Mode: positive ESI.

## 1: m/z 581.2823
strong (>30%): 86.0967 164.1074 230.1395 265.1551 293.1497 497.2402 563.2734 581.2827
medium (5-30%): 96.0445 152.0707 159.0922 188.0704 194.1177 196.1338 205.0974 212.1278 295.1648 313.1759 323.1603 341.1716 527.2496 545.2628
Precursor loses H2O to 563.2734, 2 H2O to 545.2628, 3 H2O to 527.2496. Small ions: 86.0967 C5H12N+. Ranked ion formulas (unconfirmed): C27H41N4O10+ 0.21. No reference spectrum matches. RT 3.5 min.

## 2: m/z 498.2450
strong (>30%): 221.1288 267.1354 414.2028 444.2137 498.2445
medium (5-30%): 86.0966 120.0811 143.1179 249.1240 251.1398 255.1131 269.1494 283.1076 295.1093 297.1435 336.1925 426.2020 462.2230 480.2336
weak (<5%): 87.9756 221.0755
Best ion formula, uncertain: C23H36N3O9+. Another ion of the same compound would help confirm this. Estimated probability 0.87. RT 3.5 min.
Fragment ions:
- 498.2445 = precursor
- 480.2336 = C23H34N3O8+
- 462.2230 = C23H32N3O7+
- 444.2137 = C23H30N3O6+
- 426.2020 = C23H28N3O5+
- 414.2028 = C22H28N3O5+
- 336.1925 = C17H26N3O4+
- 297.1435 = C14H21N2O5+
- 269.1494 = C13H21N2O4+
- 267.1354 = C13H19N2O4+
- 255.1131 = C15H15N2O2+
- 251.1398 = C13H19N2O3+
- 249.1240 = C13H17N2O3+
- 221.1288 = C12H17N2O2+
- 221.0755 = C7H13N2O6+
- 143.1179 = C7H15N2O+
- 120.0811 = C8H10N+
- 86.0966 = C5H12N+

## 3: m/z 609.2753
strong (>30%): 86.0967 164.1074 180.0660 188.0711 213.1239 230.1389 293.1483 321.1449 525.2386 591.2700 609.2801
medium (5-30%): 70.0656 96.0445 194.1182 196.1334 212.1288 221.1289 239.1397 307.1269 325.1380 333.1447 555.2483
Likely formula C26H42N4O11 ([M+Na]+, ion C26H42N4NaO11+). This scan alone may not settle the call. Estimated probability 0.73. RT 3.5 min.
Structure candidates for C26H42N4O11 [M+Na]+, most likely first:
- CC(=O)NC(CCCN(O)C(=O)C=C(C)CCOC(=O)C(CCCN(O)C(=O)C=C(C)CCO)NC(C)=O)C(=O)O (in silico), p=0.16
- something else, p=0.84
Fragment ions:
- 609.2801 = precursor
- 591.2700 = C26H40N4NaO10+
- 212.1288 = C11H18NO3+
- 196.1334 = C11H18NO2+
- 194.1182 = C11H16NO2+
- 188.0711 = C11H10NO2+
- 180.0660 = C9H10NO3+
- 164.1074 = C10H14NO+
- 96.0445 = C5H6NO+
- 86.0967 = C5H12N+
- 70.0656 = C4H8N+

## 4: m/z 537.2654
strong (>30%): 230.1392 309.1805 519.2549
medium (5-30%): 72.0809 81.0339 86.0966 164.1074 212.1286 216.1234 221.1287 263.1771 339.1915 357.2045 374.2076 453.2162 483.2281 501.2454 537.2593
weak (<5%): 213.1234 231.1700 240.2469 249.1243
Precursor loses H2O to 519.2549. Small ions: 86.0966 C5H12N+, 72.0809 C4H10N+. Ranked ion formulas (unconfirmed): C23H41N2O12+ 0.40. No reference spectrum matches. RT 3.6 min.

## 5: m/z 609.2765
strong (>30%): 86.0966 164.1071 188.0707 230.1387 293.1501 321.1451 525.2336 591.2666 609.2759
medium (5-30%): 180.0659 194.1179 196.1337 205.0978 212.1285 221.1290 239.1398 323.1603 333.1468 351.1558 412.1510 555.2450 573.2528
Likely formula C26H42N4O11 ([M+Na]+, ion C26H42N4NaO11+). This scan alone may not settle the call. Estimated probability 0.71. RT 3.6 min.
Structure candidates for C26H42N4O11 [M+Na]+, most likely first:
- CC(=O)NC(CCCN(O)C(=O)C=C(C)CCOC(=O)C(CCCN(O)C(=O)C=C(C)CCO)NC(C)=O)C(=O)O (in silico), p=0.16
- something else, p=0.84
Fragment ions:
- 609.2759 = precursor
- 591.2666 = C26H40N4NaO10+
- 212.1285 = C11H18NO3+
- 196.1337 = C11H18NO2+
- 194.1179 = C11H16NO2+
- 188.0707 = C11H10NO2+
- 180.0659 = C9H10NO3+
- 164.1071 = C10H14NO+
- 86.0966 = C5H12N+

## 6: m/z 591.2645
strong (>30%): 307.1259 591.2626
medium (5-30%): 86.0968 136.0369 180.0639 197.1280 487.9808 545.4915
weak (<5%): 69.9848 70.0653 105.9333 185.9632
Small ions: 86.0968 C5H12N+, 70.0653 C4H8N+. Formula: undetermined. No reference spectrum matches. RT 3.8 min.

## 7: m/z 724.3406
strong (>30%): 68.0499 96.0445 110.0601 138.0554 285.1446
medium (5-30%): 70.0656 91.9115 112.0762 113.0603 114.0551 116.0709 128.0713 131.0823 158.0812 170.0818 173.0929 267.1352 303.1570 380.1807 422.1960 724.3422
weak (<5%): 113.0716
Small ions: 116.0709 C5H10NO2+, 114.0551 C5H8NO2+, 70.0656 C4H8N+, 68.0499 C4H6N+. Formula: undetermined. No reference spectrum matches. RT 3.9 min.

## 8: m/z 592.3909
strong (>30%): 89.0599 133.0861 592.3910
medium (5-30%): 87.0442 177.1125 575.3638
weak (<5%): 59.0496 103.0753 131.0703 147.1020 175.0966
Likely formula C26H54O13 ([M+NH4]+, ion C26H58NO13+). Estimated probability 0.76. RT 4.0 min.
Structure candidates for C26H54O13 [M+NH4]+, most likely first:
- CCOCCOCCOCCOCCOCCOCCOCCOCCOCCOCCOCCOCCO, p=0.30
- OCCOCCOCCOCCOCCOCCCCOCCOCCOCCOCCOCCOCCO, p=0.05
- something else, p=0.65
Fragment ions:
- 592.3910 = precursor
- 575.3638 = C26H55O13+
- 177.1125 = C8H17O4+
- 133.0861 = C6H13O3+
- 89.0599 = C4H9O2+
- 87.0442 = C4H7O2+
- 59.0496 = C3H7O+

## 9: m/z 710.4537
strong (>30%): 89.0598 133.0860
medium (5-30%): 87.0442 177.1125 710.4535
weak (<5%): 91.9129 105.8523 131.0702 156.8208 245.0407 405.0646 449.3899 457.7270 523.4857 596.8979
Likely formula C31H64O16 ([M+NH4]+, ion C31H68NO16+). Estimated probability 0.85. RT 4.0 min.
Structure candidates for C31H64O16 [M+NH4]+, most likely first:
- COCCOCCOCCOCCOCCOCCOCCOCCOCCOCCOCCOCCOCCOCCOCCO, p=0.15
- OCCOCCOCCOCCOCCOCCOCCCOCCOCCOCCOCCOCCOCCOCCOCCO (in silico), p=0.03
- CC(COCCOCCOCCOCCOCCOCCOCCO)OCCOCCOCCOCCOCCOCCOCCO (in silico), p=0.03
- OCCOCCOCCOCCOCCOCCOCCOCCCOCCOCCOCCOCCOCCOCCOCCO (in silico), p=0.03
- something else, p=0.76
Fragment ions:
- 710.4535 = precursor
- 177.1125 = C8H17O4+
- 133.0860 = C6H13O3+
- 131.0702 = C6H11O3+
- 89.0598 = C4H9O2+
- 87.0442 = C4H7O2+

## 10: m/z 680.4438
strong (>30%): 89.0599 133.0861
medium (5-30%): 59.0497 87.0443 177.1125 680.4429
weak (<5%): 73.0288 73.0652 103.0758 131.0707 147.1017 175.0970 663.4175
Likely formula C30H62O15 ([M+NH4]+, ion C30H66NO15+). Estimated probability 0.87. RT 4.1 min.
Structure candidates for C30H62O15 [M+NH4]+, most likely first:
- CCOCCOCCOCCOCCOCCOCCOCCOCCOCCOCCOCCOCCOCCOCCO, p=0.43
- OCCOCCOCCOCCOCCOCCOCCCCOCCOCCOCCOCCOCCOCCOCCO, p=0.17
- something else, p=0.40
Fragment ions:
- 680.4429 = precursor
- 177.1125 = C8H17O4+
- 133.0861 = C6H13O3+
- 131.0707 = C6H11O3+
- 89.0599 = C4H9O2+
- 87.0443 = C4H7O2+
- 59.0497 = C3H7O+

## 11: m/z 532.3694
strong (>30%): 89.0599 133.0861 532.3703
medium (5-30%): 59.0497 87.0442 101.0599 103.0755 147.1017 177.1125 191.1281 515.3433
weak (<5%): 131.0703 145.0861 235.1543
Likely formula C24H50O11 ([M+NH4]+, ion C24H54NO11+). Estimated probability 0.89. RT 4.4 min.
Structure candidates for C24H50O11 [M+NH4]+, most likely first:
- COCCOCCOCCOCCOCCOCCOCCOCCOCCOCCOC(C)C, p=0.17
- something else, p=0.83
Fragment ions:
- 532.3703 = precursor
- 515.3433 = C24H51O11+
- 191.1281 = C9H19O4+
- 177.1125 = C8H17O4+
- 147.1017 = C7H15O3+
- 133.0861 = C6H13O3+
- 103.0755 = C5H11O2+
- 101.0599 = C5H9O2+
- 89.0599 = C4H9O2+
- 87.0442 = C4H7O2+
- 59.0497 = C3H7O+

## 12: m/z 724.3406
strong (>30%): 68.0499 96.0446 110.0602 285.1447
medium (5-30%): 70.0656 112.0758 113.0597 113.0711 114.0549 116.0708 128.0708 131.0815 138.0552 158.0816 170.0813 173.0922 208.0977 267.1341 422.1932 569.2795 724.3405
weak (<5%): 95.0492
Small ions: 116.0708 C5H10NO2+, 113.0711 C5H9N2O+, 70.0656 C4H8N+, 68.0499 C4H6N+. Formula: undetermined. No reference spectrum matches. RT 4.4 min.

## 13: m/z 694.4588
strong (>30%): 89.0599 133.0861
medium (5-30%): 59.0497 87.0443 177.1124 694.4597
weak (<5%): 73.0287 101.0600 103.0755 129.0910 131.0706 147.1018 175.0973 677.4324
Likely formula C31H64O15 ([M+NH4]+, ion C31H68NO15+). Class: Organooxygen compounds. Estimated probability 0.85. RT 4.5 min.
Fragment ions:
- 694.4597 = precursor
- 177.1124 = C8H17O4+
- 147.1018 = C7H15O3+
- 133.0861 = C6H13O3+
- 131.0706 = C6H11O3+
- 103.0755 = C5H11O2+
- 89.0599 = C4H9O2+
- 87.0443 = C4H7O2+
- 59.0497 = C3H7O+

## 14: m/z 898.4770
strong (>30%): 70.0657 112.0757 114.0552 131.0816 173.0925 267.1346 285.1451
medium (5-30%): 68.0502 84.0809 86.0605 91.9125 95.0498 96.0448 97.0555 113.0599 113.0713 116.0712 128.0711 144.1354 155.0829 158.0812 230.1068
Small ions: 116.0712 C5H10NO2+, 114.0552 C5H8NO2+, 113.0713 C5H9N2O+, 86.0605 C4H8NO+, 84.0809 C5H10N+, 70.0657 C4H8N+, 68.0502 C4H6N+. Formula: undetermined. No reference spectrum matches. RT 4.6 min.

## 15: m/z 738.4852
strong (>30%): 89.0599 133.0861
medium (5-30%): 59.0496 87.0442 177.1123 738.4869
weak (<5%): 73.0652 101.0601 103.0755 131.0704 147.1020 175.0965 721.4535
Likely formula C33H68O16 ([M+NH4]+, ion C33H72NO16+). Estimated probability 0.81. RT 4.6 min.
Structure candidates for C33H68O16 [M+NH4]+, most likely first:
- CCCOCCOCCOCCOCCOCCOCCOCCOCCOCCOCCOCCOCCOCCOCCOCCO, p=0.20
- something else, p=0.80
Fragment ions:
- 738.4869 = precursor
- 177.1123 = C8H17O4+
- 133.0861 = C6H13O3+
- 103.0755 = C5H11O2+
- 89.0599 = C4H9O2+
- 87.0442 = C4H7O2+
- 59.0496 = C3H7O+

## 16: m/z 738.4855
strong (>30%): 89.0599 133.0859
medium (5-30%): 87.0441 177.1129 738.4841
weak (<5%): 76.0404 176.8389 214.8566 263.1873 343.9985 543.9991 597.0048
Likely formula C33H68O16 ([M+NH4]+, ion C33H72NO16+). Estimated probability 0.79. RT 4.7 min.
Structure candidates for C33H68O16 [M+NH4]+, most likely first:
- CCCOCCOCCOCCOCCOCCOCCOCCOCCOCCOCCOCCOCCOCCOCCOCCO, p=0.20
- something else, p=0.80
Fragment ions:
- 738.4841 = precursor
- 177.1129 = C8H17O4+
- 133.0859 = C6H13O3+
- 89.0599 = C4H9O2+
- 87.0441 = C4H7O2+

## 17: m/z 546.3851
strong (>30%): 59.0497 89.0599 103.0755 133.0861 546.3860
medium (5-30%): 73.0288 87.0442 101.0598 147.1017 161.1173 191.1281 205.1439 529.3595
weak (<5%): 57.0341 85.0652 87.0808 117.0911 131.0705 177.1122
Best ion formula, uncertain: C25H56NO11+. Class: Organooxygen compounds. Estimated probability 0.61. RT 4.7 min.
Structure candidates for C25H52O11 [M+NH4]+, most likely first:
- CCCCOCCOCCOCCOCCOCCOCCOCCOCCOCCOCCOC, p=0.24
- something else, p=0.76
Fragment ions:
- 546.3860 = precursor
- 529.3595 = C25H53O11+
- 205.1439 = C10H21O4+
- 191.1281 = C9H19O4+
- 161.1173 = C8H17O3+
- 147.1017 = C7H15O3+
- 133.0861 = C6H13O3+
- 103.0755 = C5H11O2+
- 101.0598 = C5H9O2+
- 89.0599 = C4H9O2+
- 87.0808 = C5H11O+
- 87.0442 = C4H7O2+
- 73.0288 = C3H5O2+
- 59.0497 = C3H7O+

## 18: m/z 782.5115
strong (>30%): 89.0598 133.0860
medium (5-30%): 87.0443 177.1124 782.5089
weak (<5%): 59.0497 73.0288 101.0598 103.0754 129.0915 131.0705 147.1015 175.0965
Best ion formula, uncertain: C35H76NO17+. Estimated probability 0.63. RT 4.7 min.
Fragment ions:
- 782.5089 = precursor
- 177.1124 = C8H17O4+
- 133.0860 = C6H13O3+
- 131.0705 = C6H11O3+
- 89.0598 = C4H9O2+
- 87.0443 = C4H7O2+
- 59.0497 = C3H7O+

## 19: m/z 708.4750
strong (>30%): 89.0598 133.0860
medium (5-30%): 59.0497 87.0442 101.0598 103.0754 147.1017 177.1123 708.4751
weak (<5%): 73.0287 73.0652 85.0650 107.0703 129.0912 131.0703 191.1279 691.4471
Likely formula C32H66O15 ([M+NH4]+, ion C32H70NO15+). Estimated probability 0.85. RT 4.7 min.
Fragment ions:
- 708.4751 = precursor
- 177.1123 = C8H17O4+
- 147.1017 = C7H15O3+
- 133.0860 = C6H13O3+
- 103.0754 = C5H11O2+
- 101.0598 = C5H9O2+
- 89.0598 = C4H9O2+
- 87.0442 = C4H7O2+
- 73.0287 = C3H5O2+
- 59.0497 = C3H7O+

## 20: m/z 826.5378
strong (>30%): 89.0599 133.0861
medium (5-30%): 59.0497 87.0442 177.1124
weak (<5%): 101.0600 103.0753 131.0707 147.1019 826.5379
Likely formula C37H76O18 ([M+NH4]+, ion C37H80NO18+). Class: Organooxygen compounds. Estimated probability 0.76. RT 4.8 min.
Structure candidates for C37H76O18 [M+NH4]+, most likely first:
- CCCOCCOCCOCCOCCOCCOCCOCCOCCOCCOCCOCCOCCOCCOCCOCCOCCOCCO, p=0.30
- something else, p=0.70
Fragment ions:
- 826.5379 = precursor
- 177.1124 = C8H17O4+
- 133.0861 = C6H13O3+
- 89.0599 = C4H9O2+
- 87.0442 = C4H7O2+
- 59.0497 = C3H7O+

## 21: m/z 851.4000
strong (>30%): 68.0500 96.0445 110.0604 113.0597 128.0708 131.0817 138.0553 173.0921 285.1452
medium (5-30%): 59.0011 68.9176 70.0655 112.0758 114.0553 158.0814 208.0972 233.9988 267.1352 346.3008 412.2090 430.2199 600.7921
Small ions: 114.0553 C5H8NO2+, 70.0655 C4H8N+, 68.0500 C4H6N+. Formula: undetermined. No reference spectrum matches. RT 4.8 min.

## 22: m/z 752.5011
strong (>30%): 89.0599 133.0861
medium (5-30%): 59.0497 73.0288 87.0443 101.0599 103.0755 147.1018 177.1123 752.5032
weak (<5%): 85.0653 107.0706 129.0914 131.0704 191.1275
Likely formula C34H70O16 ([M+NH4]+, ion C34H74NO16+). Estimated probability 0.83. RT 4.8 min.
Fragment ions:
- 752.5032 = precursor
- 177.1123 = C8H17O4+
- 147.1018 = C7H15O3+
- 133.0861 = C6H13O3+
- 131.0704 = C6H11O3+
- 103.0755 = C5H11O2+
- 101.0599 = C5H9O2+
- 89.0599 = C4H9O2+
- 87.0443 = C4H7O2+
- 73.0288 = C3H5O2+
- 59.0497 = C3H7O+

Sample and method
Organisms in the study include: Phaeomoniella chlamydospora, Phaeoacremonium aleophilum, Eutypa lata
Acquired on: Q Exactive
This injection: material: fungal culture extract
Dataset: Fungal Siderophores
Repository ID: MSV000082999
